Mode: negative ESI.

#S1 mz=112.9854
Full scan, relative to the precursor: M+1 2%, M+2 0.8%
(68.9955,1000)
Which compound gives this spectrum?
Likely Trifluoroacetic acid, O=C(O)C(F)(F)F (C2HF3O2, [M-H]-). Class: Carboxylic acids and derivatives. A better scan would help confirm this. Observed at 209 s. CE 35.
Chance of each structure for C2HF3O2 [M-H]-: Trifluoroacetic acid, O=C(O)C(F)(F)F, p=0.77 | other, p=0.23
Annotated peaks: 68.9955 CF3- loss of CO2

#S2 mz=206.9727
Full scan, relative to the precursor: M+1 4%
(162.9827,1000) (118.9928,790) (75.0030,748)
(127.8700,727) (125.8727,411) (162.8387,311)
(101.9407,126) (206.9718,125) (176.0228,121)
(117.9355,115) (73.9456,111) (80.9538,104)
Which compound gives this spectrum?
Reads as inorganic or metal-containing ion. Observed at 209 s. CE 35.

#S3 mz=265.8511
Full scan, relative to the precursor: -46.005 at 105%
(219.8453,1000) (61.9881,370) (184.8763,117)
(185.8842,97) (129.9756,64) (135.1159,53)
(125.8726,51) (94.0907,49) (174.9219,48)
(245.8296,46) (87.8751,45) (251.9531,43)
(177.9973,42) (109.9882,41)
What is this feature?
Reads as inorganic or metal-containing ion. Observed at 211 s. CE 35.

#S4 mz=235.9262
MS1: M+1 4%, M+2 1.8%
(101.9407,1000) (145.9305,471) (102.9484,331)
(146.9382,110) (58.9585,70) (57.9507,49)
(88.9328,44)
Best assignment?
Reads as inorganic or metal-containing ion. Observed at 212 s. CE 35.

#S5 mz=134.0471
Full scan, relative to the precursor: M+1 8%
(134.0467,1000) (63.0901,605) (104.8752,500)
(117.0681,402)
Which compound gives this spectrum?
Ion formula probably C5H4N5-. A better scan would help confirm this. Much of the strong signal is not assigned to this ion. Observed at 214 s. CE 35.

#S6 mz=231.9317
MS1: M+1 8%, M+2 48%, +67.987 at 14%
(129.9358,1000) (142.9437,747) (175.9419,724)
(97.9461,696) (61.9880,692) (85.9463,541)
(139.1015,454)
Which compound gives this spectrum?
Reads as inorganic or metal-containing ion. Observed at 215 s. CE 35.

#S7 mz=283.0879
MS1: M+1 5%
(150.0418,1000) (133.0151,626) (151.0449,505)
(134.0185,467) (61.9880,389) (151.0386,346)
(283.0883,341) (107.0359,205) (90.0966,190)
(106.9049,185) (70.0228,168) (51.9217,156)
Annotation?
The ion is C10H12N5O5-. The selected precursor is its M+1 isotope peak. Observed at 215 s. CE 35.

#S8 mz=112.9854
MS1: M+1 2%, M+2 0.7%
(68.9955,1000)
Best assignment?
Likely Trifluoroacetic acid, O=C(O)C(F)(F)F (C2HF3O2, [M-H]-). Class: Carboxylic acids and derivatives. Observed at 216 s. CE 35.
Chance of each structure for C2HF3O2 [M-H]-: Trifluoroacetic acid, O=C(O)C(F)(F)F, p=0.81 | other, p=0.19
Annotated peaks: 68.9955 CF3- loss of CO2

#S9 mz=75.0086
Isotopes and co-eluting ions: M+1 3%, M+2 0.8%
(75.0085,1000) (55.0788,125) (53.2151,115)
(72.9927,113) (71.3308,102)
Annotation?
The ion is C2H3O3-. A better scan would help confirm this. Observed at 216 s. CE 35.

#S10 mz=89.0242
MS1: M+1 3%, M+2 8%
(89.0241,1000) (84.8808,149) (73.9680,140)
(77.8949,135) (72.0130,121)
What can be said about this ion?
Ion formula probably C3H5O3-. Possibly formed in the source. Observed at 218 s. CE 35.

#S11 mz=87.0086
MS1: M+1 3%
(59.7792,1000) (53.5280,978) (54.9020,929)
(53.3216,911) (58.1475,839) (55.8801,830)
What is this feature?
Ion formula probably C3H3O3-. Possibly formed in the source. Much of the strong signal is not assigned to this ion. Observed at 218 s. CE 35.

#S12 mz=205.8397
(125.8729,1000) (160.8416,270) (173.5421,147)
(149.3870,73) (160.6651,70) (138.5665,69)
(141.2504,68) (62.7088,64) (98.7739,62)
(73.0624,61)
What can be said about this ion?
Reads as inorganic or metal-containing ion. A better scan would help confirm this. Observed at 219 s. CE 35.

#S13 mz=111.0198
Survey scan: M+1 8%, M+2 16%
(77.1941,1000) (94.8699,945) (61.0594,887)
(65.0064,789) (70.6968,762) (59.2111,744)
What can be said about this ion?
Ion formula probably C4H3N2O2-. Possibly formed in the source. Much of the strong signal is not assigned to this ion. Observed at 219 s. CE 35.

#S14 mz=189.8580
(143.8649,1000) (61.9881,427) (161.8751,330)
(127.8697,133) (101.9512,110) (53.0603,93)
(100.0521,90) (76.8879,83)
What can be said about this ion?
Reads as inorganic or metal-containing ion. Observed at 221 s. CE 35.

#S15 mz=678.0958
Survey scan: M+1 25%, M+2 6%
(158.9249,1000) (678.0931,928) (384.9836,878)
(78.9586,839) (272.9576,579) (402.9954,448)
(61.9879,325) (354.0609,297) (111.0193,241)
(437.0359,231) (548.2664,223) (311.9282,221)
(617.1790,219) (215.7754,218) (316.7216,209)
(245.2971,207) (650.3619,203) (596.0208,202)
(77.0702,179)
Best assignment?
The ion is C20H30N3O19P2-. Class: Pyrimidine nucleotides. Observed at 221 s. CE 35.
Annotated peaks: 678.0931 C20H30N3O19P2- (precursor) | 596.0208 C19H20NO17P2- loss of CH10N2O2 | 354.0609 C18H12NO7- | 111.0193 C4H3N2O2- | 78.9586 O3P-

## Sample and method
Organism or sample type: Vibrio cholerae
MS platform: Thermo Fusion Orbitrap
Study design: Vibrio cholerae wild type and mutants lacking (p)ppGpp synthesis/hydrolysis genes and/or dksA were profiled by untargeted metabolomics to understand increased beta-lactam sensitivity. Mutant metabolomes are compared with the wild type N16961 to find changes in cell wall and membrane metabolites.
Run details: strain: N16961 background; material: bacterial cells; method: rp neg
Dataset: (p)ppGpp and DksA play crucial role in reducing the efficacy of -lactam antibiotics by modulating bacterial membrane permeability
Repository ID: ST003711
